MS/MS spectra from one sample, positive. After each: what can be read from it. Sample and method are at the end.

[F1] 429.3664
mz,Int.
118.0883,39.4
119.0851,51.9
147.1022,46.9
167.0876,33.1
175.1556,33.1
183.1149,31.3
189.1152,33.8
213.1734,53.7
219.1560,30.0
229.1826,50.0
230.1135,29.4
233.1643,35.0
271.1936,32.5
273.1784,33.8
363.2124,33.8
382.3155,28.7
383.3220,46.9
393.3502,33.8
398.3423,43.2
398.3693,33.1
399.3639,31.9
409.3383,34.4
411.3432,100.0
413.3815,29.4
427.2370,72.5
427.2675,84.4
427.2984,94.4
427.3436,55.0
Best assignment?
Tentative composition C29H49O2+. This scan alone may not settle the call. Much of the strong signal is not assigned to this ion. It comes off at 450 s.

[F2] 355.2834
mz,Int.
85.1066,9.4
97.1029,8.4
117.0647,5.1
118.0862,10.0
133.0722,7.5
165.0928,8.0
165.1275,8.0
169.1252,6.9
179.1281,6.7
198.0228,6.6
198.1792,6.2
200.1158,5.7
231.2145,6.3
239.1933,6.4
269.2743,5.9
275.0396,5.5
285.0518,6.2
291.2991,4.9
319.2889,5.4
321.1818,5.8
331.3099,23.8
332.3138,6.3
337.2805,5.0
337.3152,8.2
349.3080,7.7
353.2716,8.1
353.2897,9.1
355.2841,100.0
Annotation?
Tentative composition C21H39O4+. This scan alone may not settle the call. It comes off at 444 s.

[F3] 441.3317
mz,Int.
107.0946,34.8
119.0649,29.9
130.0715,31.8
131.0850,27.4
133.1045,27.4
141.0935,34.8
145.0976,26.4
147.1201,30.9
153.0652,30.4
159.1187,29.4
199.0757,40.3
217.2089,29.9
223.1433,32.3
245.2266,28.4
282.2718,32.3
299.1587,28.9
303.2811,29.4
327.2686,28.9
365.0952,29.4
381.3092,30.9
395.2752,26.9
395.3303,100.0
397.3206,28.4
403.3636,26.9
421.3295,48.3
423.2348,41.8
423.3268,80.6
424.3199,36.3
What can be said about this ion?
Neutral losses: HF to 421.3295, CH2O2 to 395.3303, C2H4O2 to 381.3092. No confident formula. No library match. It comes off at 450 s.

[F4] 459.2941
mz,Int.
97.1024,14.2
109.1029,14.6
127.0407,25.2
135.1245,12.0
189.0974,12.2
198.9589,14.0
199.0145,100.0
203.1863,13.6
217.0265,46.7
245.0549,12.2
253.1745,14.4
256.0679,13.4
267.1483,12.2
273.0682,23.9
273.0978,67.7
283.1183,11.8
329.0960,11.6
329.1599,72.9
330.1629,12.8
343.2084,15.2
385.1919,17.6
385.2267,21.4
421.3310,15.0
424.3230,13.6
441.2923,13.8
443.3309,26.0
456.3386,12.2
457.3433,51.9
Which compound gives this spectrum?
Tentative composition C24H43O8+. This scan alone may not settle the call. Much of the strong signal is not assigned to this ion. It comes off at 450 s.

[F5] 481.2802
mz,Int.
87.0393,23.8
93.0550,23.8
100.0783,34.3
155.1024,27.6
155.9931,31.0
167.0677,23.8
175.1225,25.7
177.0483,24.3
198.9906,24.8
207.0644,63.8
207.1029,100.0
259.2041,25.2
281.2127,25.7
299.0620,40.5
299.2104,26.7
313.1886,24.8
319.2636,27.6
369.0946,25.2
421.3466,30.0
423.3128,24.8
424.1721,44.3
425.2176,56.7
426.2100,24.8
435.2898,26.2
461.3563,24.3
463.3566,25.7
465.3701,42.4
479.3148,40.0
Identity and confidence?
Neutral losses: C4H8 to 425.2176. No confident formula. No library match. It comes off at 448 s.

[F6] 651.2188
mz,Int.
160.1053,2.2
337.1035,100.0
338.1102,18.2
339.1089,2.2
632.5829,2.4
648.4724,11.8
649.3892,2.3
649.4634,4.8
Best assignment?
Tentative composition C36H36NaO10+. Confidence 0.86. It comes off at 455 s.

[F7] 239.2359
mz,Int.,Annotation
76.9904,6.1,
79.0549,5.9,C6H7+
81.0741,11.9,
83.0874,32.9,
85.0981,23.1,
95.0859,100.0,C7H11+
96.0128,6.4,
97.1040,23.2,
99.0480,6.4,
99.0824,9.3,
105.0366,10.0,
109.0831,11.1,
109.1007,37.5,C8H13+
110.1037,6.6,
111.1182,16.7,C8H15+
114.1380,7.8,
123.1182,18.5,C9H15+
137.1314,8.7,C10H17+
139.1493,5.1,C10H19+
153.1303,5.5,
155.1821,7.8,
163.0748,29.2,
164.0724,5.7,
164.1500,5.6,
165.1680,12.6,
197.1995,7.8,
224.1576,5.4,
239.2323,36.7,
Best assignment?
C16H31O+; most likely C16H32O2 as [M+H-H2O]+. No structure assigned. Likely class: Fatty Acyls. This scan alone may not settle the call. Confidence 0.73. It comes off at 458 s.
Ranked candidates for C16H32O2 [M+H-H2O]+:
- Palmitic acid, CCCCCCCCCCCCCCCC(=O)O 0.26
- 2,3-dimethyltetradecanoic acid, CCCCCCCCCCCC(C)C(C)C(=O)O 0.06
- 3,5-dimethyl-tetradecanoic acid, CCCCCCCCCC(C)CC(C)CC(=O)O 0.03
- none of these 0.65

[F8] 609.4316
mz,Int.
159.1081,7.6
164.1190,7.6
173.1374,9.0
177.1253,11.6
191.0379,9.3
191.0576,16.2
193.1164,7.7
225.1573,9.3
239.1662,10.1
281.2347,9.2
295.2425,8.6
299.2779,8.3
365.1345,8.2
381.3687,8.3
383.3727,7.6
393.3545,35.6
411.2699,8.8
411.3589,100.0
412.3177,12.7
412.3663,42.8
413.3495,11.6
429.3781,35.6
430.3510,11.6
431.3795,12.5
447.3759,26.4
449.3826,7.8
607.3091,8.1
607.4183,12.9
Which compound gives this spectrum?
Tentative composition C35H61O8+. This scan alone may not settle the call. It comes off at 444 s.

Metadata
Organism or sample type: Homo sapiens
Mass spectrometer: maXis
Run details: extract: 80% methanol; material: skin swab; treatment: decomposition of donor body outdoors; method: reverse phase C18, positive ESI, maXis II; clinical group: deceased
Dataset: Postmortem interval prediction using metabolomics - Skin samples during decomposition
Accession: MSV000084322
